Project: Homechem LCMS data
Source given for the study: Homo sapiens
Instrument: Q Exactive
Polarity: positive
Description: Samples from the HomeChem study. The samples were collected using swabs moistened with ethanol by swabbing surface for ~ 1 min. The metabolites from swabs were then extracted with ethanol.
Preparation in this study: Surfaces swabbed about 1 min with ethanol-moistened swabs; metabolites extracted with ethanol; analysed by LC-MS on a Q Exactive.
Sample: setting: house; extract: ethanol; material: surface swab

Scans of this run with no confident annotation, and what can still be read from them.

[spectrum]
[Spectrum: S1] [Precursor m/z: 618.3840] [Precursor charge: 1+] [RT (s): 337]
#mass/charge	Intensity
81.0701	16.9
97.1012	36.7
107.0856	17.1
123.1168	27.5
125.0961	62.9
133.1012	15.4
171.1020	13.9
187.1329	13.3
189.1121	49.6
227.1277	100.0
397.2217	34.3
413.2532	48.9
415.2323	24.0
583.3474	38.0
Ion formula probably C31H56NO11+.
Assigned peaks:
583.3474 = C31H51O10+
415.2323 = C21H35O8+
413.2532 = C22H37O7+
397.2217 = C21H33O7+
227.1277 = C12H19O4+
189.1121 = C9H17O4+
187.1329 = C10H19O3+
171.1020 = C9H15O3+
133.1012 = C10H13+
125.0961 = C8H13O+
123.1168 = C9H15+
107.0856 = C8H11+
97.1012 = C7H13+
81.0701 = C6H9+

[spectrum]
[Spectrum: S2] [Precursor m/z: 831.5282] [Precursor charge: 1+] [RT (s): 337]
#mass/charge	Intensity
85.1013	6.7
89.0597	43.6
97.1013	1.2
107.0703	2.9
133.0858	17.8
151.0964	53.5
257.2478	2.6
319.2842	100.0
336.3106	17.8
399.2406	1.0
Fragments with one fitting formula: 133.0858 C6H13O3+, 89.0597 C4H9O2+, 85.1013 C6H13+. Possible markers: 133.0858 (polyethylene glycol unit), 89.0597 (polyethylene glycol unit).

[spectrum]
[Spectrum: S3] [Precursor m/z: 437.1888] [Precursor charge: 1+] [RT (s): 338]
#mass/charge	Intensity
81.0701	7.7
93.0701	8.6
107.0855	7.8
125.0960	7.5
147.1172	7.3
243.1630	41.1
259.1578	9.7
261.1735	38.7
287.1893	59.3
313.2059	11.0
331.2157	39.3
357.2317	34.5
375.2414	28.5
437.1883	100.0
Neutral losses: SO3 to 357.2317. Fragments with one fitting formula: 147.1172 C11H15+, 125.0960 C8H13O+, 107.0855 C8H11+, 93.0701 C7H9+, 81.0701 C6H9+.

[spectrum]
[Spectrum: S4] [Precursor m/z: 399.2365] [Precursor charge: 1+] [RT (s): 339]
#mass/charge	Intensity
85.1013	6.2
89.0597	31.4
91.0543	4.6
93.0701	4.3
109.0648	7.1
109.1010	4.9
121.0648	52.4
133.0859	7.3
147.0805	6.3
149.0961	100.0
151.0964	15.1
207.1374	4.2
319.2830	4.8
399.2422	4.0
Ion formula probably C21H35O7+. This scan alone may not settle the call.
Assigned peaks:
399.2422 = C21H35O7+ (precursor)
207.1374 = C13H19O2+
151.0964 = C6H15O4+
149.0961 = C10H13O+
147.0805 = C10H11O+
133.0859 = C6H13O3+
121.0648 = C8H9O+
109.1010 = C8H13+
109.0648 = C7H9O+
93.0701 = C7H9+
91.0543 = C7H7+
89.0597 = C4H9O2+
85.1013 = C6H13+

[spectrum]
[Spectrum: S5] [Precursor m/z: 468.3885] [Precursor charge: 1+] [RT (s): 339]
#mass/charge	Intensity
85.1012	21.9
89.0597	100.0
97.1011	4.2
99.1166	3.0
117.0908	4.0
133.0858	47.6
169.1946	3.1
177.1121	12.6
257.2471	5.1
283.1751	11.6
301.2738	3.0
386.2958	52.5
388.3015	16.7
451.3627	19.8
[M+NH4]+ of C24H50O7; a weak lead is Hexaethylene glycol monododecyl ether, CCCCCCCCCCCCOCCOCCOCCOCCOCCOCCO or something close to it. Likely class: Organooxygen compounds.
Possible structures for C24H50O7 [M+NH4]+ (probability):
Hexaethylene glycol monododecyl ether, CCCCCCCCCCCCOCCOCCOCCOCCOCCOCCO, p=50%
something else, p=50%
Assigned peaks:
451.3627 = C24H51O7+
283.1751 = C12H27O7+
257.2471 = C16H33O2+
97.1011 = C7H13+
85.1012 = C6H13+

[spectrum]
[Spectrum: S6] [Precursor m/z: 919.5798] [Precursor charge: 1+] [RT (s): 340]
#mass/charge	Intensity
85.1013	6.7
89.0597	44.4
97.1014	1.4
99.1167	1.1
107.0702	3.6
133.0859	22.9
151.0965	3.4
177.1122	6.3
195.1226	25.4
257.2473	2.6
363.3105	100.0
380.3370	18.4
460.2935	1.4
Fragments with one fitting formula: 133.0859 C6H13O3+, 89.0597 C4H9O2+, 85.1013 C6H13+. Possible markers: 133.0859 (polyethylene glycol unit), 89.0597 (polyethylene glycol unit).

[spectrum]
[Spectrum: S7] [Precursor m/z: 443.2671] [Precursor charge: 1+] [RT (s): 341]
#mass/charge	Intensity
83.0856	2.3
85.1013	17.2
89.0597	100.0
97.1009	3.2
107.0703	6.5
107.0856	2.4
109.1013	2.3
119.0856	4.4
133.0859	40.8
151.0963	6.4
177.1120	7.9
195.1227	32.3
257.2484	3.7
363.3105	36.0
[M+H]+ of C20H42O8S; probably CCCCCCCCCCCCOCCOCCOCCOCCOS(=O)(=O)O or a near isomer. Likely class: Organic sulfuric acids and derivatives.
Possible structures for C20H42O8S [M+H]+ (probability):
CCCCCCCCCCCCOCCOCCOCCOCCOS(=O)(=O)O, p=72%
something else, p=28%
Assigned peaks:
363.3105 = C20H43O5+
195.1227 = C8H19O5+
177.1120 = C8H17O4+
151.0963 = C6H15O4+
133.0859 = C6H13O3+
119.0856 = C9H11+
107.0703 = C4H11O3+
89.0597 = C4H9O2+
85.1013 = C6H13+

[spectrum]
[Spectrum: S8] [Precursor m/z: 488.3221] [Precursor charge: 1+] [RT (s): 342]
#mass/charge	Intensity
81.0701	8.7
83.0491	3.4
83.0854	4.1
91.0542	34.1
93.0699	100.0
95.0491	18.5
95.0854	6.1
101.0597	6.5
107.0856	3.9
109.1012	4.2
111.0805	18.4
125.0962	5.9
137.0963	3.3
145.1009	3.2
Ion formula probably C25H46NO8+. This ion alone may not settle the call.
Assigned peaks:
125.0962 = C8H13O+
111.0805 = C7H11O+
109.1012 = C8H13+
101.0597 = C5H9O2+
95.0854 = C7H11+
95.0491 = C6H7O+
93.0699 = C7H9+
91.0542 = C7H7+
83.0854 = C6H11+
81.0701 = C6H9+
